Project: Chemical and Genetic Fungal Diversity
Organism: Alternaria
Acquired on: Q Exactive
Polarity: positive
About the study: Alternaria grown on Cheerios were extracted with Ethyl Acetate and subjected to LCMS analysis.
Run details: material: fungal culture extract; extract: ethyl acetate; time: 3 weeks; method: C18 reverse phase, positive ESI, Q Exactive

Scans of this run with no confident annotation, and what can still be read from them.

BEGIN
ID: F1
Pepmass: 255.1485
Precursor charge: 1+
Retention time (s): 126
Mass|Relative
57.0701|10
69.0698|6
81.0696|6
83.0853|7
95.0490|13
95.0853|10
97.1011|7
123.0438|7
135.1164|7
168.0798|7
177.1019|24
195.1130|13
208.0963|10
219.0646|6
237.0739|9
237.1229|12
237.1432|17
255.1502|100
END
Tentative composition C16H19N2O+. Estimated probability 0.68.
Fragment ions: m/z 57.0701 C4H9+ | m/z 69.0698 C5H9+ | m/z 81.0696 C6H9+ | m/z 83.0853 C6H11+ | m/z 95.0490 C6H7O+ | m/z 95.0853 C7H11+ | m/z 97.1011 C7H13+ | m/z 135.1164 C10H15+ | m/z 168.0798 C12H10N+ (C4H9NO lost) | m/z 177.1019 C10H13N2O+ (C6H6 lost) | m/z 255.1502 C16H19N2O+ precursor

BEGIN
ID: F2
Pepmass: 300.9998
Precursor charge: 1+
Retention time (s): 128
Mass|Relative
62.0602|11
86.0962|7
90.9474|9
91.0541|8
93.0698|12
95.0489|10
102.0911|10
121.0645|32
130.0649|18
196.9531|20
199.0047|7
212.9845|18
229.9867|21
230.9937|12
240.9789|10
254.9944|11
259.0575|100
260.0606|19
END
Mass differences fit CH2O2 to 254.9944, C2H4O2 to 240.9789. Small ions: 95.0489 C6H7O+, 93.0698 C7H9+, 91.0541 C7H7+, 86.0962 C5H12N+, 62.0602 C2H8NO+. No formula scored well. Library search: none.

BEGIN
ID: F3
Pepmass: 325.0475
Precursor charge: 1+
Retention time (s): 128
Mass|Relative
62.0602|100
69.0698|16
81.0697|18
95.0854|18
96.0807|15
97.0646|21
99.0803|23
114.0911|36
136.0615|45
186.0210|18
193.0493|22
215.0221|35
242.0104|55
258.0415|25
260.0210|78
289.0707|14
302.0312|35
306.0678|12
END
Mass differences fit HCl to 289.0707. Small ions: 136.0615 C5H6N5+, 114.0911 C6H12NO+, 99.0803 C6H11O+, 97.0646 C6H9O+, 96.0807 C6H10N+, 95.0854 C7H11+, 81.0697 C6H9+, 69.0698 C5H9+, 62.0602 C2H8NO+. Commonly read as 136.0615 (protonated adenine), though other structures fit. No formula scored well. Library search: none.

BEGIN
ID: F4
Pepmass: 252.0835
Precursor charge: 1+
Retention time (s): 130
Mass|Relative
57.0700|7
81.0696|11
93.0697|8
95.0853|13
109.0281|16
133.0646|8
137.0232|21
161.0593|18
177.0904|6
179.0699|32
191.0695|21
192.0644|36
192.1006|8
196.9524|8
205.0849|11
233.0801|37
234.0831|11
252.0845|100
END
The ion is C10H15NNaO5+. Another ion of the same compound would help confirm this. Estimated probability 0.95.
Fragment ions: m/z 57.0700 C4H9+ | m/z 81.0696 C6H9+ | m/z 93.0697 C7H9+ | m/z 95.0853 C7H11+ | m/z 109.0281 C6H5O2+ | m/z 133.0646 C9H9O+ | m/z 137.0232 C7H5O3+ | m/z 161.0593 C10H9O2+ (H6NNaO3 lost) | m/z 179.0699 C10H11O3+ (H4NNaO2 lost) | m/z 192.0644 C10H10NO3+ (H5NaO2 lost) | m/z 252.0845 C10H15NNaO5+ precursor

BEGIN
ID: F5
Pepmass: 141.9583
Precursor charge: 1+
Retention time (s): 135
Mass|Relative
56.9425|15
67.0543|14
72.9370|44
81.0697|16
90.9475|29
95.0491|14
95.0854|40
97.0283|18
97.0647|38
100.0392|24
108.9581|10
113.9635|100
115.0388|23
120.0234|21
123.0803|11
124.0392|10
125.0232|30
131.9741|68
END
Reads as iron adduct ion (FeC3H4NO2+). A better scan would help confirm this. Estimated probability 0.94.

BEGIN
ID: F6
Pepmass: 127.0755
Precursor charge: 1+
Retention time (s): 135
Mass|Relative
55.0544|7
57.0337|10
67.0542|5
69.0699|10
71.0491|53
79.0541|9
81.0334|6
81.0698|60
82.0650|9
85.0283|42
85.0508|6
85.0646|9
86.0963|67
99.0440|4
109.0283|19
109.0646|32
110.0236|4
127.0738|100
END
Mass differences fit H2O to 109.0646, C2H2O to 85.0646, C3H6 to 85.0283, CH2O2 to 81.0698. Small ions: 109.0646 C7H9O+, 99.0440 C5H7O2+, 85.0646 C5H9O+, 85.0283 C4H5O2+, 82.0650 C5H8N+, 81.0698 C6H9+, 81.0334 C5H5O+, 79.0541 C6H7+, 71.0491 C4H7O+, 69.0699 C5H9+, 67.0542 C5H7+, 57.0337 C3H5O+, 55.0544 C4H7+. No formula scored well. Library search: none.

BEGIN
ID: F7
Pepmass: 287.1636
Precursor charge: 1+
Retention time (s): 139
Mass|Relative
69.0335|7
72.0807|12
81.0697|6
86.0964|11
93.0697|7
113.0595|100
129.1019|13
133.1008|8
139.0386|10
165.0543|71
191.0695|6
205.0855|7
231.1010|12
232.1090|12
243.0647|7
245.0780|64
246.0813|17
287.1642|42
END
Mass differences fit C4H8 to 231.1010. Small ions: 139.0386 C7H7O3+, 133.1008 C10H13+, 129.1019 C6H13N2O+, 113.0595 C6H9O2+, 93.0697 C7H9+, 86.0964 C5H12N+, 81.0697 C6H9+, 72.0807 C4H10N+, 69.0335 C4H5O+. No formula scored well. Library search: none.

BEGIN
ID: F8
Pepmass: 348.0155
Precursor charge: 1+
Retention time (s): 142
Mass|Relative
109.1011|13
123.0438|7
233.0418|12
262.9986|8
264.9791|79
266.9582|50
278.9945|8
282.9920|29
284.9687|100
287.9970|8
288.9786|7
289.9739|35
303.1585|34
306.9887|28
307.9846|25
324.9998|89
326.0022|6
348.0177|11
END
Small ions: 123.0438 C7H7O2+, 109.1011 C8H13+. No formula scored well. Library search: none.

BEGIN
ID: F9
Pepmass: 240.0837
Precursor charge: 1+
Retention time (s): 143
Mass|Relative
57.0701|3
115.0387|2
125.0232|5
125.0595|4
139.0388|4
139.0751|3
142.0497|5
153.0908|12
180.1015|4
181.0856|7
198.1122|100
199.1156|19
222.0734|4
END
Small ions: 142.0497 C6H8NO3+. No formula scored well. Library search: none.

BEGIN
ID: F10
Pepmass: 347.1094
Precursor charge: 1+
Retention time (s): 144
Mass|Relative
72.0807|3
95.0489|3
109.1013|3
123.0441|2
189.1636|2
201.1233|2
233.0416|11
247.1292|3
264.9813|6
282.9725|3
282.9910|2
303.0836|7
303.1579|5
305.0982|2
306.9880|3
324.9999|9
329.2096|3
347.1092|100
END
Mass differences fit C2H2O to 305.0982. Small ions: 123.0441 C7H7O2+, 109.1013 C8H13+, 95.0489 C6H7O+, 72.0807 C4H10N+. No formula scored well. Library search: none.

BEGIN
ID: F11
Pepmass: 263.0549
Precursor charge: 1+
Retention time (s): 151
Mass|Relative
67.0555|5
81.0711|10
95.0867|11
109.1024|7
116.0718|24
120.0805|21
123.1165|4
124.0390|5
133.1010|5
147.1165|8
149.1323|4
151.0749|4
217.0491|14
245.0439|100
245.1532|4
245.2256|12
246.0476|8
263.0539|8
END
Mass differences fit H2O to 245.0439, CH2O2 to 217.0491. Small ions: 124.0390 C6H6NO2+. No formula scored well. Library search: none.

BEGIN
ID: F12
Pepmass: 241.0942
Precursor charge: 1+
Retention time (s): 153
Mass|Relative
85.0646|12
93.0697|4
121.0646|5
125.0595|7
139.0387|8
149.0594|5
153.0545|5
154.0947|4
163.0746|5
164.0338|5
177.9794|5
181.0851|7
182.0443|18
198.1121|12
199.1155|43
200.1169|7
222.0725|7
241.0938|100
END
Likely formula C12H14N2O2 ([M+Na]+, ion C12H14N2NaO2+). Another ion of the same compound would help confirm this. Estimated probability 0.86.
Fragment ions: m/z 85.0646 C5H9O+ | m/z 93.0697 C7H9+ | m/z 121.0646 C8H9O+ | m/z 125.0595 C7H9O2+ | m/z 139.0387 C8H6NNa+• | m/z 149.0594 C9H9O2+ (C3H5N2Na lost) | m/z 153.0545 C9H8NNa+• | m/z 163.0746 C10H11O2+ (C2H3N2Na lost) | m/z 181.0851 C11H12NNa+• | m/z 182.0443 C9H7N2NaO+• | m/z 241.0938 C12H14N2NaO2+ precursor

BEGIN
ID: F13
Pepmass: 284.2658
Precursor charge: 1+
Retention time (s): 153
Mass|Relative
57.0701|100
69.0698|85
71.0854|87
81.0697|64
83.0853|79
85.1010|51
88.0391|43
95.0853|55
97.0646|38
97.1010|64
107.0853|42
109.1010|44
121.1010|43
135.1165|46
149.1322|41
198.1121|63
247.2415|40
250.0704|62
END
The ion is C18H35O2+. The selected precursor is its M+1 isotope peak. Estimated probability 0.93.

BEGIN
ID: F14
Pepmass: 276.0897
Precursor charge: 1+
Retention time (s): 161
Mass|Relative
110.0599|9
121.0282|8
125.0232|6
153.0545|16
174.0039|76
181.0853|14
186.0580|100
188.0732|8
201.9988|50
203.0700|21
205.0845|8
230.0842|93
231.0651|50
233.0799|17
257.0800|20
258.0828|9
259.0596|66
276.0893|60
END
Reads as calcium adduct ion (CaC13H18NO3+). Estimated probability 0.56.

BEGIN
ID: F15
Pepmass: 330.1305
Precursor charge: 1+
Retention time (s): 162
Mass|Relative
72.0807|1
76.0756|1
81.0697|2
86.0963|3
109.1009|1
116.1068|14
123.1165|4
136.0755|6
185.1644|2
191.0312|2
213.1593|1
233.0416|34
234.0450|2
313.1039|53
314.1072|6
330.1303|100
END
Mass differences fit NH3 to 313.1039. Small ions: 136.0755 C8H10NO+, 123.1165 C9H15+, 116.1068 C6H14NO+, 86.0963 C5H12N+. Candidate ion formulas, none certain: C11H25NO8P+ (79% of fragment height); C16H21NNaO5+ (81% of fragment height); C16H19F3NO3+ (79% of fragment height). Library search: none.

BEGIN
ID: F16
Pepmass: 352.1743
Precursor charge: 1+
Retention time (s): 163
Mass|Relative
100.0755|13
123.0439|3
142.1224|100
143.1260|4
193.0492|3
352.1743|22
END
Tentative composition C18H26NO6+. Estimated probability 0.84.
Fragment ions: m/z 100.0755 C5H10NO+ | m/z 142.1224 C8H16NO+ | m/z 352.1743 C18H26NO6+ precursor

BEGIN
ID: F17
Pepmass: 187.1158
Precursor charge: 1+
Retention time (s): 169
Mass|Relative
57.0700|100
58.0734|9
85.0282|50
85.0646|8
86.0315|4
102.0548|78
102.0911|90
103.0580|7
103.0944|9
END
Likely formula C9H15NO3 ([M+H]+, ion C9H16NO3+). The selected precursor is its M+1 isotope peak. Estimated probability 0.76.

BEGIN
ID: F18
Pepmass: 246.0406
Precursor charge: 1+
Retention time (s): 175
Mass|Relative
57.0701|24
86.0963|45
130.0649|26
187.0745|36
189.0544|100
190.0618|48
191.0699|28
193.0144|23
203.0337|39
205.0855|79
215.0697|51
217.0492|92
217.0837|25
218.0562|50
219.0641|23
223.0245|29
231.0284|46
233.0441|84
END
Small ions: 130.0649 C9H8N+. Commonly read as 130.0649 (indole methylene), though other structures fit. No formula scored well. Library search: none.

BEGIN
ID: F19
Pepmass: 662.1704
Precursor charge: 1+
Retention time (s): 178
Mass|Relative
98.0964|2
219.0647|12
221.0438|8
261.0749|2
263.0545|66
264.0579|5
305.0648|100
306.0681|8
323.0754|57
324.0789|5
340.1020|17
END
Tentative composition C30H32NO16+. Another ion of the same compound would help confirm this. Estimated probability 0.53.
Fragment ions: m/z 219.0647 C12H11O4+ | m/z 221.0438 C11H9O5+ | m/z 263.0545 C13H11O6+ | m/z 305.0648 C15H13O7+ | m/z 323.0754 C15H15O8+ | m/z 340.1020 C15H18NO8+

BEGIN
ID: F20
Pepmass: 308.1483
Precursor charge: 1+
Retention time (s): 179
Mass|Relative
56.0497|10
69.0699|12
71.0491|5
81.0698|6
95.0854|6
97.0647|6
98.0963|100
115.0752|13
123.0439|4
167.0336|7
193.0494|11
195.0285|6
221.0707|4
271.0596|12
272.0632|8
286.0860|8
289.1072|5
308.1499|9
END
Tentative composition C16H22NO5+. Estimated probability 0.59.
Fragment ions: m/z 56.0497 C3H6N+ | m/z 69.0699 C5H9+ | m/z 71.0491 C4H7O+ | m/z 81.0698 C6H9+ | m/z 95.0854 C7H11+ | m/z 97.0647 C6H9O+ | m/z 98.0963 C6H12N+ | m/z 115.0752 C6H11O2+ | m/z 167.0336 C8H7O4+ | m/z 193.0494 C10H9O4+ | m/z 195.0285 C9H7O5+ | m/z 308.1499 C16H22NO5+ precursor

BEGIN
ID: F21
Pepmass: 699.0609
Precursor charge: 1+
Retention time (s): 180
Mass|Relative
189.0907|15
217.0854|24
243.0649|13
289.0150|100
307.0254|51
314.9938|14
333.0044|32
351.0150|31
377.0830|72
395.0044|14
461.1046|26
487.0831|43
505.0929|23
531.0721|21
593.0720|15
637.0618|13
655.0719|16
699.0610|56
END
Mass differences fit CO2 to 655.0719. No formula scored well. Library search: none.

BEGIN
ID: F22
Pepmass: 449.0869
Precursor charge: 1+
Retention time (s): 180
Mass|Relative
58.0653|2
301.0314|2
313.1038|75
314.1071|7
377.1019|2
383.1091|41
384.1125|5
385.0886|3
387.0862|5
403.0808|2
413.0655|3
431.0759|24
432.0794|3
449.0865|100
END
Tentatively Cyclosulfoxicurvularin, CC1CCCC2C(C(=O)c3c(O)cc(O)cc3CC(=O)O1)C(O)(C(=O)O)C[S+]2[O-] (C19H22O9S, [M+Na]+). Estimated probability 0.65.
Fragment ions: m/z 313.1038 C16H18NaO5+ | m/z 383.1091 C19H20NaO7+ (H2O2S lost) | m/z 387.0862 C18H20NaO6S+ (CH2O3 lost) | m/z 431.0759 C19H20NaO8S+ (H2O lost) | m/z 449.0865 C19H22NaO9S+ precursor
Candidates for C19H22O9S [M+Na]+, with the chance of each: Cyclosulfoxicurvularin, CC1CCCC2C(C(=O)c3c(O)cc(O)cc3CC(=O)O1)C(O)(C(=O)O)C[S+]2[O-] (0.65) | CC1CCCC(S(=O)CC(=O)C(=O)O)CC(=O)c2c(O)cc(O)cc2CC(=O)O1 (in silico) (0.03) | other (0.32)

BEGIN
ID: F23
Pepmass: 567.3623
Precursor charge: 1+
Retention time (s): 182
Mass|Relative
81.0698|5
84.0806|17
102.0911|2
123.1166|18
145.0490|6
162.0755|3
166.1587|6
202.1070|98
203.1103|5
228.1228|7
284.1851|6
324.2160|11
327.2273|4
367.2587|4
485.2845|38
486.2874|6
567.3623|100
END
Likely formula C30H50N2O8 ([M+H]+, ion C30H51N2O8+). Estimated probability 0.89.
Fragment ions: m/z 81.0698 C6H9+ | m/z 84.0806 C5H10N+ | m/z 123.1166 C9H15+ | m/z 145.0490 C6H9O4+ | m/z 166.1587 C11H20N+ | m/z 202.1070 C9H16NO4+ | m/z 228.1228 C11H18NO4+ | m/z 284.1851 C15H26NO4+ | m/z 324.2160 C18H30NO4+ | m/z 327.2273 C17H31N2O4+ | m/z 485.2845 C24H41N2O8+ (C6H10 lost) | m/z 567.3623 C30H51N2O8+ precursor

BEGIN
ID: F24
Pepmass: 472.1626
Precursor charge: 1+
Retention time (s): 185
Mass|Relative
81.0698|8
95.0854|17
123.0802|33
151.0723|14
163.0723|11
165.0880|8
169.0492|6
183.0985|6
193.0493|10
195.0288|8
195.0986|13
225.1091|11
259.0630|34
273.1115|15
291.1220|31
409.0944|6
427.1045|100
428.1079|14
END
Mass differences fit C2H7N to 427.1045. Small ions: 169.0492 C8H9O4+, 123.0802 C8H11O+, 95.0854 C7H11+, 81.0698 C6H9+. No formula scored well. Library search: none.

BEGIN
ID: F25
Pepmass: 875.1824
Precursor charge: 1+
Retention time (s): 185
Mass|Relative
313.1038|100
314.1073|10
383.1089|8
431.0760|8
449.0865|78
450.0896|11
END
Tentative composition C38H44NaO18S2+. Estimated probability 0.66.
